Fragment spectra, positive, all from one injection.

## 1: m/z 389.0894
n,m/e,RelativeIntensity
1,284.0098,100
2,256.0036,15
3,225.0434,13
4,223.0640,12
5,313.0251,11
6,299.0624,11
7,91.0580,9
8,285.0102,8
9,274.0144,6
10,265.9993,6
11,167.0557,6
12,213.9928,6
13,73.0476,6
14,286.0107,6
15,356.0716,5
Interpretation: Probably not a sample metabolite as such: iron adduct ion, FeC15H25O8+. tR 0.7 min.

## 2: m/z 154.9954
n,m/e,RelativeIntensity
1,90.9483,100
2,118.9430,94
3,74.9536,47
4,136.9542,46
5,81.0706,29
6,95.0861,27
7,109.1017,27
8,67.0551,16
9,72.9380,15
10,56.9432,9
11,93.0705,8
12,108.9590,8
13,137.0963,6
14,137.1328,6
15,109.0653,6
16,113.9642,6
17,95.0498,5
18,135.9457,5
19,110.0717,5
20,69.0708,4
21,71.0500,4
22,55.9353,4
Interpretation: Unassigned. tR 0.7 min.

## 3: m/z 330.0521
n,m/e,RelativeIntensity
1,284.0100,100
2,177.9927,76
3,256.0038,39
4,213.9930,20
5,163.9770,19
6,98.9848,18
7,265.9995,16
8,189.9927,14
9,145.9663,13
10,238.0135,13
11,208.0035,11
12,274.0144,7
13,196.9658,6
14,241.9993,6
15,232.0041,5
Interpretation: Neutral losses: C2H6O to 284.0100. Candidate ion formulas, none certain: C13H13N3NaO4S+ (score 0.12, explains 100%). tR 0.7 min.

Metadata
Organism or sample type: Mus musculus
MS platform: Q-Exactive
Study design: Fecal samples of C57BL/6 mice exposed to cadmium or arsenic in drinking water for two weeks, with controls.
Strain: C57BL/6
Method: nanoLC Q-Exactive positive DDA
Material: feces
Medium: drinking water
Time: 2 weeks exposure
Project: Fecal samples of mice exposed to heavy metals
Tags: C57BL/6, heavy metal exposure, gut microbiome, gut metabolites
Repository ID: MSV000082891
